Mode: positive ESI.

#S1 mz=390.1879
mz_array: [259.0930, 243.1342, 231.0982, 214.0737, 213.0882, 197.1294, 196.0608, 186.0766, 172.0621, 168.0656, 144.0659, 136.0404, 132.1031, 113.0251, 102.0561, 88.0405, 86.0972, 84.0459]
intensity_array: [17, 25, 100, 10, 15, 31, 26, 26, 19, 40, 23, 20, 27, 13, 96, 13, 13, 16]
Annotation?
Ion C16H28N3O8+, likely [M+H]+ of C16H27N3O8; structure open. (p = 0.74). Eluted at 1.8 min.

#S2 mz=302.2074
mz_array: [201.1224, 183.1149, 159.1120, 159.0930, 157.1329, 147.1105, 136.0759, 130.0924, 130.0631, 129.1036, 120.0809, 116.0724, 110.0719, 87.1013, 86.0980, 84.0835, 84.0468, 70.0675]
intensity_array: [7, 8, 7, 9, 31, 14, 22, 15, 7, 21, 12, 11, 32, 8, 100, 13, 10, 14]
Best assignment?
The ion is C14H28N3O4+. A better scan would help confirm this. Much of the strong signal is not assigned to this ion. Eluted at 2.4 min.

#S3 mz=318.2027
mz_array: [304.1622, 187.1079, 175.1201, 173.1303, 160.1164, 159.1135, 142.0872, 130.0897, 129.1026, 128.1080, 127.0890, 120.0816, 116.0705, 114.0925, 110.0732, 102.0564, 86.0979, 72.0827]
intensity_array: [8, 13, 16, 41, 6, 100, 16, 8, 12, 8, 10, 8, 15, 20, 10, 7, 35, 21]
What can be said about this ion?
Tentatively Ser-Val-Leu, CC(C)CC(NC(=O)C(NC(=O)C(N)CO)C(C)C)C(=O)O or a related isomer (C14H27N3O5, [M+H]+). (p = 0.51). Eluted at 2.3 min.
Possible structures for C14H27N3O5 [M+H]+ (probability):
Ser-Val-Ile, CCC(C)C(NC(=O)C(NC(=O)C(N)CO)C(C)C)C(=O)O, p=0.20
Ser-Val-Leu, CC(C)CC(NC(=O)C(NC(=O)C(N)CO)C(C)C)C(=O)O, p=0.15
Ser-Leu-Val, CC(C)CC(NC(=O)C(N)CO)C(=O)NC(C(=O)O)C(C)C, p=0.07
something else, p=0.58

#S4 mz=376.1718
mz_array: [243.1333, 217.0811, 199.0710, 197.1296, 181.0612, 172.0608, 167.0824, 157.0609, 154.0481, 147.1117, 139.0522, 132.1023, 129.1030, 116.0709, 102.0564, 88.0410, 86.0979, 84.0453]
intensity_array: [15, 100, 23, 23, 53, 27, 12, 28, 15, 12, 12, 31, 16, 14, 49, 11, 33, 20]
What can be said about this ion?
Ion C15H26N3O8+, likely [M+H]+ of C15H25N3O8; structure open. A better scan would help confirm this. (p = 0.90). Eluted at 1.1 min.
Possible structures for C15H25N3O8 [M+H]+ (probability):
Asp-Glu-Ile, CCC(C)C(NC(=O)C(CCC(=O)O)NC(=O)C(N)CC(=O)O)C(=O)O, p=0.06
Asp-Glu-Leu, CC(C)CC(NC(=O)C(CCC(=O)O)NC(=O)C(N)CC(=O)O)C(=O)O, p=0.05
something else, p=0.89

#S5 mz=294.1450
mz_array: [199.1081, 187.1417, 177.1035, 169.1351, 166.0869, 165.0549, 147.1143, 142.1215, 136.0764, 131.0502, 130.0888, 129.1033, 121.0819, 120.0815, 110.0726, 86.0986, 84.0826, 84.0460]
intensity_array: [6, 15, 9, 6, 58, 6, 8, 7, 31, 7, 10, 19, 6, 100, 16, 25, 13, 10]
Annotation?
Tentatively Ala-Gly-Phe, CC(N)C(=O)NCC(=O)NC(Cc1ccccc1)C(=O)O or a related isomer (C14H19N3O4, [M+H]+). (p = 0.51). Eluted at 1.5 min.
Possible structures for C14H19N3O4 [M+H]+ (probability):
Ala-Gly-Phe, CC(N)C(=O)NCC(=O)NC(Cc1ccccc1)C(=O)O, p=0.36
something else, p=0.64

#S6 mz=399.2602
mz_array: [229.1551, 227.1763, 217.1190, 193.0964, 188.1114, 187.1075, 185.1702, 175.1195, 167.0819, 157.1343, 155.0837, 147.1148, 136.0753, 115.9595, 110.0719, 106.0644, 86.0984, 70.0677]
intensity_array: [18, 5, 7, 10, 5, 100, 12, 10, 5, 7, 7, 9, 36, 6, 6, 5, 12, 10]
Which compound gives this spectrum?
Tentative composition C19H35N4O5+. Eluted at 2.1 min.

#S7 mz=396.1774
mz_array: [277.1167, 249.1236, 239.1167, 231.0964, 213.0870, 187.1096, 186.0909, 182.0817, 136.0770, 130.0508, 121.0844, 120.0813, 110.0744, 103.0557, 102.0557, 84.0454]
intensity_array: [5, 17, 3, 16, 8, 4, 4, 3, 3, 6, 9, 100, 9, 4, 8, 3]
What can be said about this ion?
Tentatively Phe-Glu-Thr, CC(O)C(NC(=O)C(CCC(=O)O)NC(=O)C(N)Cc1ccccc1)C(=O)O or a related isomer (C18H25N3O7, [M+H]+). (p = 0.52). Eluted at 1.4 min.
Possible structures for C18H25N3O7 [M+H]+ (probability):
Phe-Glu-Thr, CC(O)C(NC(=O)C(CCC(=O)O)NC(=O)C(N)Cc1ccccc1)C(=O)O, p=0.40
Glu-Phe-Thr, CC(O)C(NC(=O)C(Cc1ccccc1)NC(=O)C(N)CCC(=O)O)C(=O)O, p=0.20
something else, p=0.40

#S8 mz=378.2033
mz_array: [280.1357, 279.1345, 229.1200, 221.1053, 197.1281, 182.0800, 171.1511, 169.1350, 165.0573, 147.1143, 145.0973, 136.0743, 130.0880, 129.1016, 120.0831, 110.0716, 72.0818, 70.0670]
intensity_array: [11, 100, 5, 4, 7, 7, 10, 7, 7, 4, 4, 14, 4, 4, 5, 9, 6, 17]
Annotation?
Tentatively Val-Pro-Tyr, CC(C)C(N)C(=O)N1CCCC1C(=O)NC(Cc1ccc(O)cc1)C(=O)O or a related isomer (C19H27N3O5, [M+H]+). (p = 0.67). Eluted at 2.3 min.
Possible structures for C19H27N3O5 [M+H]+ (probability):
Val-Pro-Tyr, CC(C)C(N)C(=O)N1CCCC1C(=O)NC(Cc1ccc(O)cc1)C(=O)O, p=0.67
something else, p=0.33

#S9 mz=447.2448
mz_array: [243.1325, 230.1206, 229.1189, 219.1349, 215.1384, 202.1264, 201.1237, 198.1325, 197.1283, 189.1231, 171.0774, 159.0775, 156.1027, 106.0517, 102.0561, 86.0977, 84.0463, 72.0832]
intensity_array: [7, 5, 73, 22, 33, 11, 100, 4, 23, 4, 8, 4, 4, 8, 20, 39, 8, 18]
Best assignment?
Fragments with one fitting formula: 171.0774 C7H11N2O3+, 102.0561 C4H8NO2+. Formula: undetermined. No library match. Eluted at 1.6 min.

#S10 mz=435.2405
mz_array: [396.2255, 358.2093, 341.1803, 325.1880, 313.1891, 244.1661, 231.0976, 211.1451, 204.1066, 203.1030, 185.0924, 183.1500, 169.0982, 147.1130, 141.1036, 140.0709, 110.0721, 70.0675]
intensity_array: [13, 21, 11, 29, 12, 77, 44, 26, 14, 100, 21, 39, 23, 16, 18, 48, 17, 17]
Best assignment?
Probably not a sample metabolite as such: magnesium adduct ion, MgC15H38N3O8Na+. (p = 0.59). Eluted at 2.3 min.

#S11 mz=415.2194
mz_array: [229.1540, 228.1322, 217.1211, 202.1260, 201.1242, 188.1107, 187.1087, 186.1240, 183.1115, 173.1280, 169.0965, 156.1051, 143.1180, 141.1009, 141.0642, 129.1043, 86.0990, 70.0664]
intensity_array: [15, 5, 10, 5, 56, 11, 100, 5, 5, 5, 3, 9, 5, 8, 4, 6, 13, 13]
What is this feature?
Ion C18H31N4O7+, likely [M+H]+ of C18H30N4O7; structure open. A better scan would help confirm this. (p = 0.92). Eluted at 2.0 min.

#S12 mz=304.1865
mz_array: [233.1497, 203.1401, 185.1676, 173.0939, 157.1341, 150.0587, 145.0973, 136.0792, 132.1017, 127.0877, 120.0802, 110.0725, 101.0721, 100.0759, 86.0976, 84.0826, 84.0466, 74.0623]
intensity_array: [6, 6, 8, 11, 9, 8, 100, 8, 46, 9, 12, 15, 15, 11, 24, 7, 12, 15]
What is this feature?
Ion C13H26N3O5+, likely [M+H]+ of C13H25N3O5; structure open. (p = 0.89). Eluted at 1.2 min.
Possible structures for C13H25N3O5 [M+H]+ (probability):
Thr-Ala-Leu, CC(C)CC(NC(=O)C(C)NC(=O)C(N)C(C)O)C(=O)O, p=0.10
Thr-Ala-Ile, CCC(C)C(NC(=O)C(C)NC(=O)C(N)C(C)O)C(=O)O, p=0.10
something else, p=0.80

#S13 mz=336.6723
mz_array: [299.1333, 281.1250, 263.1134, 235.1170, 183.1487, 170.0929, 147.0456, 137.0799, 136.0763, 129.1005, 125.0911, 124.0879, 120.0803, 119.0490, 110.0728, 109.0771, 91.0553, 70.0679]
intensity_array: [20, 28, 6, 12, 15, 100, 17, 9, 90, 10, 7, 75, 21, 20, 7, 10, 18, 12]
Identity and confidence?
Fragments with one fitting formula: 109.0771 C6H9N2+, 91.0553 C7H7+. Commonly read as 91.0553 (benzyl or tropylium), though other structures fit. Formula: undetermined. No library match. Eluted at 2.3 min.

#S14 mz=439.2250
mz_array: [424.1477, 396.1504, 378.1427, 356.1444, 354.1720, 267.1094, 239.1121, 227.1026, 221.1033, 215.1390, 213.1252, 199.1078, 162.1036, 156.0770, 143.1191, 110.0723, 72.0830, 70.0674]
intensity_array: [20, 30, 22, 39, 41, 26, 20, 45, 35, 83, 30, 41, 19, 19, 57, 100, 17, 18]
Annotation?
Fragments with one fitting formula: 156.0770 C6H10N3O2+, 143.1191 C7H15N2O+. Formula: undetermined. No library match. Eluted at 2.3 min.

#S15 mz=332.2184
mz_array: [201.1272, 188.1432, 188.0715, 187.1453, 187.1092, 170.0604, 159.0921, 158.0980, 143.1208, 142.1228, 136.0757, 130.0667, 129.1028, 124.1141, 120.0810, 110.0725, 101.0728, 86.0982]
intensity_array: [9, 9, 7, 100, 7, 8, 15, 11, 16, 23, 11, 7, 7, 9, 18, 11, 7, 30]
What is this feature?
Ion C15H30N3O5+, likely [M+H]+ of C15H29N3O5; structure open. (p = 0.79). Eluted at 2.2 min.
Possible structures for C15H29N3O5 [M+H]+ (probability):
Thr-Ile-Val, CCC(C)C(NC(=O)C(N)C(C)O)C(=O)NC(C(=O)O)C(C)C, p=0.10
Thr-Leu-Val, CC(C)CC(NC(=O)C(N)C(C)O)C(=O)NC(C(=O)O)C(C)C, p=0.05
something else, p=0.85

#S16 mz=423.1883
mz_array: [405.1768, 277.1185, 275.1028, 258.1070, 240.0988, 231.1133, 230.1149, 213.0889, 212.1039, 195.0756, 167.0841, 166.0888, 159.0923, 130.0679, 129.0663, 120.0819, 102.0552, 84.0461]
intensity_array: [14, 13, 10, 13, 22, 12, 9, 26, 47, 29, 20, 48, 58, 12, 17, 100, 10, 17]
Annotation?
Ion C19H27N4O7+, likely [M+H]+ of C19H26N4O7; structure open. (p = 0.98). Eluted at 1.6 min.
Possible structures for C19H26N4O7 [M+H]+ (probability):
Glu-Gln-Phe, NC(=O)CCC(NC(=O)C(N)CCC(=O)O)C(=O)NC(Cc1ccccc1)C(=O)O, p=0.15
Gln-Glu-Phe, NC(=O)CCC(N)C(=O)NC(CCC(=O)O)C(=O)NC(Cc1ccccc1)C(=O)O, p=0.09
something else, p=0.76

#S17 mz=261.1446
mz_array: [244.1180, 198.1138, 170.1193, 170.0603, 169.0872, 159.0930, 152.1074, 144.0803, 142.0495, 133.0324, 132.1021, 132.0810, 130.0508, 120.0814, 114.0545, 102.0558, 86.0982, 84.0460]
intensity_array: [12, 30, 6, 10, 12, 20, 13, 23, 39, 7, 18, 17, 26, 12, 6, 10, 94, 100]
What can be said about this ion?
Precursor loses NH3 to 244.1180, C5H7NO3 to 132.1021. The ion is C11H21N2O5+. A better scan would help confirm this. Eluted at 1.1 min.

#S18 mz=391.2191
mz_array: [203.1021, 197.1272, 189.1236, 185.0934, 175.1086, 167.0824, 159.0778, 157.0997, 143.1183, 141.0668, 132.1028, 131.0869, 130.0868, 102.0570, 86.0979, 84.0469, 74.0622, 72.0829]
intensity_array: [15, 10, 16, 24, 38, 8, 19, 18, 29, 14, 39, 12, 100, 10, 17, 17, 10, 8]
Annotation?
Tentative composition C16H31N4O7+. (p = 0.66). Eluted at 1.2 min.
Possible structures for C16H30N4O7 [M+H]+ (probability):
CC(C)CC(NC(=O)CNC(=O)C(NC(=O)C(N)C(C)O)C(C)O)C(=O)O (in silico), p=0.08
CCC(C)C(NC(=O)CNC(=O)C(NC(=O)C(N)C(C)O)C(C)O)C(=O)O (in silico), p=0.05
something else, p=0.87

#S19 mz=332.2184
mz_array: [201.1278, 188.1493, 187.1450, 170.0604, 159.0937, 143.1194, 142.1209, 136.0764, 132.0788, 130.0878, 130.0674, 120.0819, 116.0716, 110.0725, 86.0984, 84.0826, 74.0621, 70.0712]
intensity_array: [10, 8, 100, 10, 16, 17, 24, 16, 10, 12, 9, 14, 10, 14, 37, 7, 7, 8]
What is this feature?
Ion C15H30N3O5+, likely [M+H]+ of C15H29N3O5; structure open. A better scan would help confirm this. (p = 0.76). Eluted at 2.2 min.
Possible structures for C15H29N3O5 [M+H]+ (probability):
Thr-Ile-Val, CCC(C)C(NC(=O)C(N)C(C)O)C(=O)NC(C(=O)O)C(C)C, p=0.09
Thr-Leu-Val, CC(C)CC(NC(=O)C(N)C(C)O)C(=O)NC(C(=O)O)C(C)C, p=0.04
something else, p=0.87

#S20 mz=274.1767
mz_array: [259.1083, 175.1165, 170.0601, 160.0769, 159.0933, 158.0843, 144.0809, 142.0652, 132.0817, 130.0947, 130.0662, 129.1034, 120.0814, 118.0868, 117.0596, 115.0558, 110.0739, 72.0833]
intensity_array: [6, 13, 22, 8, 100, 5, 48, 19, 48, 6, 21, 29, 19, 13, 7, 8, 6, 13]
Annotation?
Tentative composition C12H24N3O4+. (p = 0.69). Eluted at 1.2 min.

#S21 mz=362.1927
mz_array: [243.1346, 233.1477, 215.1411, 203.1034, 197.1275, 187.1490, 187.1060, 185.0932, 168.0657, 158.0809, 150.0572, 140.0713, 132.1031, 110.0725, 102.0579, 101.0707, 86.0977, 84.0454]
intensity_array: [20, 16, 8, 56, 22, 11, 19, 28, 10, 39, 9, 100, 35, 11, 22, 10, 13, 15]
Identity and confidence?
Tentatively Glu-Thr-Ile, CCC(C)C(NC(=O)C(NC(=O)C(N)CCC(=O)O)C(C)O)C(=O)O or a related isomer (C15H27N3O7, [M+H]+). (p = 0.50). Eluted at 1.2 min.

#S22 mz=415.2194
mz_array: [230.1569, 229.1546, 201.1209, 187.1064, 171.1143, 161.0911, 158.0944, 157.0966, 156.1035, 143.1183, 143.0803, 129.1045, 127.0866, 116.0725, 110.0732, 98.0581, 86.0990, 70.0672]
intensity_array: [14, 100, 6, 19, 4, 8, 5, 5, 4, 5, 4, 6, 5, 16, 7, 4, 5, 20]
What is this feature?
Ion C18H31N4O7+, likely [M+H]+ of C18H30N4O7; structure open. A better scan would help confirm this. (p = 0.91). Eluted at 2.1 min.

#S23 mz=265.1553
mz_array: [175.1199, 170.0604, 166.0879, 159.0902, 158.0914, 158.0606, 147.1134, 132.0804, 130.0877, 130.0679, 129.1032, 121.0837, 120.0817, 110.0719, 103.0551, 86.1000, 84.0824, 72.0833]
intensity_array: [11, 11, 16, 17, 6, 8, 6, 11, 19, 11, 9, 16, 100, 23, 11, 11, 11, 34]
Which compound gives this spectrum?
Tentatively Phenamide, CC(C)(N)CC(=O)NC(Cc1ccccc1)C(=O)O or a related isomer (C14H20N2O3, [M+H]+). Class: Carboxylic acids and derivatives. A better scan would help confirm this. (p = 0.51). Eluted at 2.3 min.

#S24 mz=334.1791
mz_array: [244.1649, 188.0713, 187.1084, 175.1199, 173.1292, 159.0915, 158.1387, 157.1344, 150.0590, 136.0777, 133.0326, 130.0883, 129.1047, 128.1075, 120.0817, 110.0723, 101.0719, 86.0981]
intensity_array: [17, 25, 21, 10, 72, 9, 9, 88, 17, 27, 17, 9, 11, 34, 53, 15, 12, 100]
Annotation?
Ion C14H28N3O4S+, likely [M+H]+ of C14H27N3O4S; structure open. (p = 0.96). Eluted at 2.4 min.

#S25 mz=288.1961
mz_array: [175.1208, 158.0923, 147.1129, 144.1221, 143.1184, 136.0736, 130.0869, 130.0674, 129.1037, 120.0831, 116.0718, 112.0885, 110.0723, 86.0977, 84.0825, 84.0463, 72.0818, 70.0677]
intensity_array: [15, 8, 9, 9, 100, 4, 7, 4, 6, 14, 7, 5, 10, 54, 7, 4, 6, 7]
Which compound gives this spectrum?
Fragments with one fitting formula: 130.0869 C6H12NO2+, 116.0718 C5H10NO2+, 72.0818 C4H10N+. Formula: undetermined. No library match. Eluted at 2.2 min.

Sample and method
Organism: Mus musculus
Mass spectrometer: impact
Study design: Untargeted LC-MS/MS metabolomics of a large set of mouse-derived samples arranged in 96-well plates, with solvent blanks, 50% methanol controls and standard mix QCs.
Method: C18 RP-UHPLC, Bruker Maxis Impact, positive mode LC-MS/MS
